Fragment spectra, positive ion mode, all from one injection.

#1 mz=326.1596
80.050=0.088 [C5H6N+] 88.040=0.089 [C3H6NO2+] 95.086=0.406 [C7H11+] 117.055=0.248 [C5H9O3+] 119.086=0.165 [C9H11+] 133.101=0.155 [C10H13+ (loss of C6H11NO6)] 147.081=0.087 [C10H11O+ (loss of C6H13NO5)] 152.071=0.097 [C8H10NO2+ (loss of C8H14O4)] 157.101=0.105 [C12H13+ (loss of C4H11NO6)] 161.096=0.243 [C11H13O+ (loss of C5H11NO5)] 175.112=0.363 [C12H15O+ (loss of C4H9NO5)] 189.091=0.090 [C12H13O2+ (loss of C4H11NO4)] 191.107=0.099 [C12H15O2+ (loss of C4H9NO4)] 193.123=0.176 [C12H17O2+ (loss of C4H7NO4)] 202.123=0.200 [C13H16NO+ (loss of C3H8O5)] 203.107=0.348 [C13H15O2+ (loss of C3H9NO4)] 220.097=0.100 [C12H14NO3+ (loss of C4H10O3)] 220.133=0.118 230.117=0.146 [C14H16NO2+ (loss of C2H8O4)] 245.118=0.106 [C15H17O3+ (loss of CH7NO3)] 248.129=0.260 [C14H18NO3+ (loss of C2H6O3)] 262.110=0.089 262.145=0.095 [C15H20NO3+ (loss of CH2O2 + H2O)] 263.128=0.143 [C15H19O4+ (loss of CH5NO2)] 266.103=0.088 [C13H16NO5+ (loss of C3H8O)] 266.139=0.164 [C14H20NO4+ (loss of C2H4O2)] 273.113=0.091 [C16H17O4+ (loss of 2 H2O + NH3)] 280.120=0.096 280.154=0.537 291.124=0.194 [C16H19O5+ (loss of H2O + NH3)] 294.098=0.110 294.134=0.150 [C15H20NO5+ (loss of CH4O)] 308.114=0.218 308.150=0.218 [C16H22NO5+ (loss of H2O)] 309.135=0.260 [C16H21O6+ (loss of NH3)] 326.161=1.000 [C16H24NO6+ precursor]
Interpretation: C16H24NO6+; most likely C16H23NO6 as [M+H]+. No structure assigned. Likely class: Carboxylic acids and derivatives. It comes off at 4.3 min.

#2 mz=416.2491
87.045=0.032 89.060=0.308 [C4H9O2+] 117.055=1.000 [C5H9O3+] 133.086=0.221 [C6H13O3+] 161.081=0.103 [C7H13O4+] 177.112=0.054 [C8H17O4+] 335.112=0.033 353.122=0.034 363.143=0.038 381.116=0.048 381.154=0.034 399.221=0.067
Interpretation: [M+NH4]+ of C17H34O10; a weak lead is COC(=O)COCCOCCOCCOCCOCCOCCOCCO or something close to it. Likely class: Carboxylic acids and derivatives. It comes off at 4.3 min.
Candidates for C17H34O10 [M+NH4]+, with the chance of each: COC(=O)COCCOCCOCCOCCOCCOCCOCCO 38%; something else 62%

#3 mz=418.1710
173.096=0.211 [C12H13O+] 189.091=0.286 [C12H13O2+] 191.070=0.202 205.086=0.213 [C12H13O3+] 215.107=0.242 [C14H15O2+] 217.086=0.243 [C13H13O3+] 219.101=0.224 231.101=0.267 235.096=0.225 245.117=0.246 [C15H17O3+ (loss of C3H11NO7)] 249.111=0.196 259.097=0.354 [C15H15O4+ (loss of C3H13NO6)] 263.093=0.261 273.113=0.289 [C16H17O4+ (loss of C2H11NO6)] 277.108=0.488 [C15H17O5+ (loss of C3H11NO5)] 287.092=0.234 [C16H15O5+ (loss of C2H13NO5)] 291.087=0.232 [C15H15O6+ (loss of C3H13NO4)] 291.123=0.384 [C16H19O5+ (loss of C2H9NO5)] 295.118=0.224 [C15H19O6+ (loss of C3H9NO4)] 301.108=0.237 [C17H17O5+ (loss of CH11NO5)] 305.102=0.487 [C16H17O6+ (loss of C2H11NO4)] 309.134=0.253 [C16H21O6+ (loss of C2H7NO4)] 319.118=0.607 [C17H19O6+ (loss of CH9NO4)] 323.112=0.465 333.097=0.257 [C17H17O7+ (loss of CH11NO3)] 337.128=0.862 [C17H21O7+ (loss of CH7NO3)] 341.123=0.198 [C16H21O8+ (loss of C2H7NO2)] 347.112=0.366 347.150=0.241 351.107=0.381 [C17H19O8+ (loss of CH9NO2)] 355.139=0.466 [C17H23O8+ (loss of CH5NO2)] 365.123=0.782 [C18H21O8+ (loss of 2 H2O + NH3)] 365.161=0.304 369.118=0.232 [C17H21O9+ (loss of CH7NO)] 383.132=1.000 401.138=0.237
Interpretation: C18H28NO10+; most likely C18H24O10 as [M+NH4]+. No structure assigned. It comes off at 4.4 min.

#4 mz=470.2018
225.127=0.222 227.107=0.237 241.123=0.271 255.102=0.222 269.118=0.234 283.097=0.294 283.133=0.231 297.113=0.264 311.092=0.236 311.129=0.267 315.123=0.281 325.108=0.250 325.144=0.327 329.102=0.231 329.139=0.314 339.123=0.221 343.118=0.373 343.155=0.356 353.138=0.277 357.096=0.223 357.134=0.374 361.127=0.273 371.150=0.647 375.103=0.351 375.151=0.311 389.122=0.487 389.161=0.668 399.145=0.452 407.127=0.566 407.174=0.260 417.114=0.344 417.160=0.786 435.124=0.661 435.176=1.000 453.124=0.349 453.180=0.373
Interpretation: C22H32NO10+; most likely C22H28O10 as [M+NH4]+. No structure assigned. It comes off at 4.4 min.

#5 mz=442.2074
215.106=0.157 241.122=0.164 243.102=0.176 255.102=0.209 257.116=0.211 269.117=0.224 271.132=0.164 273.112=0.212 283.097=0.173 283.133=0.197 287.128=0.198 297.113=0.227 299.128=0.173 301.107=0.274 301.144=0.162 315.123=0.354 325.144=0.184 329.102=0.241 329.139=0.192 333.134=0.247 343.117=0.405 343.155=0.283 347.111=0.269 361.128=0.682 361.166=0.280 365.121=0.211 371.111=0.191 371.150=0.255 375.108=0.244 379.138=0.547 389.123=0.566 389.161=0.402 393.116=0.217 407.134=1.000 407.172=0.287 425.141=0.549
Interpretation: C21H32NO9+; most likely C21H28O9 as [M+NH4]+. No structure assigned. It comes off at 4.4 min.

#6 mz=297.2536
79.055=0.052 [C6H7+] 81.071=0.583 [C6H9+] 95.086=0.193 [C7H11+] 98.061=0.080 [C5H8NO+ (loss of C12H25NO)] 105.070=0.038 107.086=0.042 [C8H11+ (loss of C9H22N2O2)] 119.086=0.049 [C9H11+ (loss of C8H22N2O2)] 121.102=0.039 126.092=1.000 [C7H12NO+ (loss of C10H21NO)] 131.086=0.040 [C10H11+ (loss of C7H22N2O2)] 135.081=0.044 [C9H11O+ (loss of C8H22N2O)] 137.133=0.052 [C10H17+ (loss of C7H16N2O2)] 143.118=0.167 [C7H15N2O+ (loss of C10H18O)] 144.102=0.060 [C7H14NO2+ (loss of C10H19N)] 145.101=0.052 [C11H13+ (loss of C6H20N2O2)] 147.081=0.044 [C10H11O+ (loss of C7H22N2O)] 159.081=0.046 [C11H11O+ (loss of C6H22N2O)] 161.129=0.085 [C7H17N2O2+ (loss of C10H16)] 163.075=0.051 [C10H11O2+ (loss of C7H22N2)] 173.096=0.072 177.091=0.060 187.112=0.057 191.107=0.098 201.091=0.065 205.085=0.042 205.122=0.065 215.106=0.039 219.101=0.085 233.117=0.119 237.109=0.043 247.096=0.041 251.126=0.068 261.112=0.069 279.124=0.107 280.119=0.055 297.254=0.510 [C17H33N2O2+ precursor]
Interpretation: Ion formula probably C17H33N2O2+. It comes off at 4.5 min.

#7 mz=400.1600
157.101=0.176 [C12H13+] 201.091=0.183 [C13H13O2+ (loss of C5H13NO7)] 203.107=0.173 [C13H15O2+ (loss of C5H11NO7)] 213.091=0.184 [C14H13O2+ (loss of C4H13NO7)] 215.107=0.224 [C14H15O2+ (loss of C4H11NO7)] 227.107=0.182 [C15H15O2+ (loss of C3H11NO7)] 229.122=0.208 [C15H17O2+ (loss of C3H9NO7)] 231.102=0.278 [C14H15O3+ (loss of C4H11NO6)] 243.102=0.189 [C15H15O3+ (loss of C3H11NO6)] 245.117=0.249 [C15H17O3+ (loss of C3H9NO6)] 259.097=0.298 [C15H15O4+ (loss of C3H11NO5)] 259.133=0.219 [C16H19O3+ (loss of C2H7NO6)] 273.113=0.331 [C16H17O4+ (loss of C2H9NO5)] 273.148=0.180 [C17H21O3+ (loss of CH5NO6)] 275.128=0.179 [C16H19O4+ (loss of C2H7NO5)] 277.108=0.247 [C15H17O5+ (loss of C3H9NO4)] 287.092=0.283 [C16H15O5+ (loss of C2H11NO4)] 287.128=0.211 [C17H19O4+ (loss of CH7NO5)] 291.123=0.252 [C16H19O5+ (loss of C2H7NO4)] 301.107=0.342 [C17H17O5+ (loss of CH9NO4)] 301.144=0.384 305.102=0.364 [C16H17O6+ (loss of C2H9NO3)] 305.138=0.177 [C17H21O5+ (loss of CH5NO4)] 319.118=0.672 [C17H19O6+ (loss of CH7NO3)] 319.155=0.457 323.113=0.215 [C16H19O7+ (loss of C2H7NO2)] 329.139=0.329 333.097=0.232 [C17H17O7+ (loss of CH9NO2)] 337.128=0.692 [C17H21O7+ (loss of CH5NO2)] 347.112=0.548 347.150=0.552 351.108=0.209 [C17H19O8+ (loss of CH7NO)] 365.123=1.000 365.161=0.716 383.134=0.586 [C18H23O9+ (loss of NH3)] 383.172=0.302
Interpretation: C18H26NO9+; most likely C18H22O9 as [M+NH4]+. No structure assigned. It comes off at 4.5 min.

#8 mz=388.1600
187.076=0.183 [C12H11O2+] 189.091=0.200 [C12H13O2+ (loss of C5H13NO7)] 201.091=0.192 [C13H13O2+ (loss of C4H13NO7)] 203.107=0.208 [C13H15O2+ (loss of C4H11NO7)] 205.086=0.215 [C12H13O3+ (loss of C5H13NO6)] 215.107=0.192 [C14H15O2+ (loss of C3H11NO7)] 217.122=0.185 219.101=0.222 229.086=0.220 [C14H13O3+ (loss of C3H13NO6)] 229.122=0.188 231.102=0.201 [C14H15O3+ (loss of C3H11NO6)] 233.081=0.247 233.117=0.192 247.096=0.361 [C14H15O4+ (loss of C3H11NO5)] 247.133=0.177 261.112=0.304 [C15H17O4+ (loss of C2H9NO5)] 265.107=0.262 [C14H17O5+ (loss of C3H9NO4)] 275.092=0.364 [C15H15O5+ (loss of C2H11NO4)] 275.128=0.201 279.123=0.314 [C15H19O5+ (loss of C2H7NO4)] 289.107=0.365 [C16H17O5+ (loss of CH9NO4)] 289.144=0.323 293.102=0.445 [C15H17O6+ (loss of C2H9NO3)] 307.118=0.671 [C16H19O6+ (loss of CH7NO3)] 307.154=0.341 311.113=0.318 [C15H19O7+ (loss of C2H7NO2)] 317.102=0.176 [C17H17O6+ (loss of H9NO3)] 317.139=0.276 321.097=0.334 [C16H17O7+ (loss of CH9NO2)] 325.128=0.677 [C16H21O7+ (loss of CH5NO2)] 335.112=0.535 335.149=0.518 339.108=0.256 [C16H19O8+ (loss of CH7NO)] 353.123=1.000 353.160=0.447 371.133=0.432
Interpretation: C17H26NO9+; most likely C17H22O9 as [M+NH4]+. No structure assigned. Likely class: Prenol lipids. It comes off at 4.6 min.

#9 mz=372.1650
159.117=0.114 [C12H15+] 161.096=0.115 [C11H13O+] 173.096=0.127 [C12H13O+ (loss of C5H13NO7)] 175.112=0.125 [C12H15O+ (loss of C5H11NO7)] 187.112=0.154 [C13H15O+ (loss of C4H11NO7)] 189.091=0.147 [C12H13O2+ (loss of C5H13NO6)] 199.112=0.110 [C14H15O+ (loss of C3H11NO7)] 203.107=0.235 [C13H15O2+ (loss of C4H11NO6)] 213.091=0.114 [C14H13O2+ (loss of C3H13NO6)] 215.107=0.116 [C14H15O2+ (loss of C3H11NO6)] 217.086=0.148 217.122=0.165 227.107=0.133 [C15H15O2+ (loss of C2H11NO6)] 229.123=0.116 [C15H17O2+ (loss of C2H9NO6)] 231.102=0.246 [C14H15O3+ (loss of C3H11NO5)] 245.117=0.261 [C15H17O3+ (loss of C2H9NO5)] 247.133=0.142 249.112=0.203 [C14H17O4+ (loss of C3H9NO4)] 259.097=0.216 [C15H15O4+ (loss of C2H11NO4)] 263.128=0.242 [C15H19O4+ (loss of C2H7NO4)] 273.112=0.330 [C16H17O4+ (loss of CH9NO4)] 273.148=0.125 277.107=0.286 [C15H17O5+ (loss of C2H9NO3)] 291.123=0.655 [C16H19O5+ (loss of CH7NO3)] 291.159=0.143 295.118=0.155 [C15H19O6+ (loss of C2H7NO2)] 301.107=0.163 [C17H17O5+ (loss of H9NO3)] 301.144=0.117 305.102=0.184 [C16H17O6+ (loss of CH9NO2)] 309.133=0.590 319.117=0.537 319.154=0.248 323.112=0.176 337.128=1.000 337.164=0.256 355.139=0.524 [C17H23O8+ (loss of NH3)]
Interpretation: C17H26NO8+; most likely C17H22O8 as [M+NH4]+. No structure assigned. It comes off at 4.7 min.

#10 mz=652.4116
87.045=0.165 [C4H7O2+] 89.060=1.000 [C4H9O2+] 130.159=0.077 131.070=0.043 [C6H11O3+] 133.086=0.663 [C6H13O3+] 177.112=0.138 [C8H17O4+]
Interpretation: Ion formula probably C28H62NO15+. Likely class: Organooxygen compounds. It comes off at 4.7 min.

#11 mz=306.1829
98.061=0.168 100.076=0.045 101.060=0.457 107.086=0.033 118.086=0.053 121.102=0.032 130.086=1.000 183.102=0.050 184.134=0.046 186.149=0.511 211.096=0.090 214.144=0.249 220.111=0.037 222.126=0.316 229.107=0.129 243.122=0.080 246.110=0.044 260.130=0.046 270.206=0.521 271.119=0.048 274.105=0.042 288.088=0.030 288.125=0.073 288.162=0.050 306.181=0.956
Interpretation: Mass differences fit HCl to 270.206. By mass alone: 130.086 C6H12NO2+, 118.086 C5H12NO2+, 101.060 C5H9O2+, 98.061 C5H8NO+. Ranked ion formulas (unconfirmed): C15H29ClNO3+ (score 0.12, explains 68%). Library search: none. It comes off at 4.7 min.

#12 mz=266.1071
111.044=0.032 134.046=0.036 182.050=1.000 [C6H8N5S+ (*Nc1nc(SC)nc2nc[nH]c12)] 231.070=0.081 [C11H11N4S+ (loss of H2O + NH3)] 248.096=0.165 [C11H14N5S+ (loss of H2O)] 266.107=0.632 [C11H16N5OS+ precursor]
Interpretation: [M+H]+ of C11H15N5OS, probably CSc1nc(NCC=C(C)CO)c2[nH]cnc2n1. Likely class: Imidazopyrimidines. It comes off at 4.7 min.
Candidates for C11H15N5OS [M+H]+, with the chance of each: CSc1nc(NCC=C(C)CO)c2[nH]cnc2n1 79%; something else 21%

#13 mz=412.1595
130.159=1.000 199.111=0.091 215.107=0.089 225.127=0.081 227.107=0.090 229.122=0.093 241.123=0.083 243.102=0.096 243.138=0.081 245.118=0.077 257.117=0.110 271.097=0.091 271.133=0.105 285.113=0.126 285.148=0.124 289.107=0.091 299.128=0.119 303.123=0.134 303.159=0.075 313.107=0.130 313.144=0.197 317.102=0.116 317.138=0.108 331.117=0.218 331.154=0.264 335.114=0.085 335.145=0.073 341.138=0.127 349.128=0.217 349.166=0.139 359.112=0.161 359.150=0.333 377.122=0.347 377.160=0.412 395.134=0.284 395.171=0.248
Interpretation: The ion is C19H26NO9+. It comes off at 4.7 min.

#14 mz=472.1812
130.159=1.000 131.163=0.040 189.091=0.036 227.108=0.038 243.102=0.042 [C15H15O3+] 269.118=0.040 285.113=0.052 287.129=0.037 299.128=0.037 303.123=0.044 [C17H19O5+ (loss of C4H11NO6)] 313.107=0.058 313.144=0.041 [C19H21O4+ (loss of C2H9NO7)] 331.118=0.061 [C18H19O6+ (loss of C3H11NO5)] 331.155=0.039 341.136=0.038 345.134=0.067 [C19H21O6+ (loss of C2H9NO5)] 349.128=0.038 355.155=0.036 359.112=0.068 359.150=0.039 363.144=0.046 [C19H23O7+ (loss of C2H7NO4)] 373.128=0.079 373.166=0.053 377.122=0.074 391.137=0.113 395.130=0.038 401.113=0.038 401.166=0.050 405.113=0.060 409.148=0.069 419.123=0.079 419.182=0.081 423.124=0.038 437.137=0.132 437.189=0.046 455.149=0.047
Interpretation: Ion formula probably C21H30NO11+. It comes off at 4.7 min.

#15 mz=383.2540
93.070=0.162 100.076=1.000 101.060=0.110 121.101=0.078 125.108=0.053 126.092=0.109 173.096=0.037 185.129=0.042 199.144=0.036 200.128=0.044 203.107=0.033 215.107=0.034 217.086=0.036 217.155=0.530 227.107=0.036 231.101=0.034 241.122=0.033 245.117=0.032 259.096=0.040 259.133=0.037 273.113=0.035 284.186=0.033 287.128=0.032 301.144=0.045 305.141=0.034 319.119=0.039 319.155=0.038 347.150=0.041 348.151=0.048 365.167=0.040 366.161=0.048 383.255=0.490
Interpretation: Ranked ion formulas (unconfirmed): C20H35N2O5+ (score 0.66, explains 69%). The first would be C20H34N2O5 as [M+H]+. Under C20H35N2O5+: fragment formulas: 217.155 C10H21N2O3+, 200.128 C10H18NO3+, 185.129 C9H17N2O2+, 126.092 C7H12NO+, 125.108 C7H13N2+, 121.101 C9H13+, 101.060 C5H9O2+, 100.076 C5H10NO+, 93.070 C7H9+. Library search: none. It comes off at 4.8 min.

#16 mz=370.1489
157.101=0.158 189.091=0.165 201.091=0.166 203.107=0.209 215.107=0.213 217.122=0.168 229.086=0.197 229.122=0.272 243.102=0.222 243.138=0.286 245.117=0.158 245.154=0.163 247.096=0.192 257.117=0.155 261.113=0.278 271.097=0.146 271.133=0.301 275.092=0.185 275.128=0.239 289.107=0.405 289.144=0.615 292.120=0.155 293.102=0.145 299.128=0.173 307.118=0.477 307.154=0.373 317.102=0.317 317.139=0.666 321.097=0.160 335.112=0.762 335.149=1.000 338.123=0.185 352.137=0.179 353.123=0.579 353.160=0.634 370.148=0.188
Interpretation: C17H24NO8+; most likely C17H20O8 as [M+NH4]+. No structure assigned. It comes off at 4.8 min.

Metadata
Source given for the study: environmental samples
Instrument: Q Exactive
Preparation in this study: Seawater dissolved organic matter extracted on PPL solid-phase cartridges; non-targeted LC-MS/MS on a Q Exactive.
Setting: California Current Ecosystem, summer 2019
Extract: PPL solid-phase extraction
Material: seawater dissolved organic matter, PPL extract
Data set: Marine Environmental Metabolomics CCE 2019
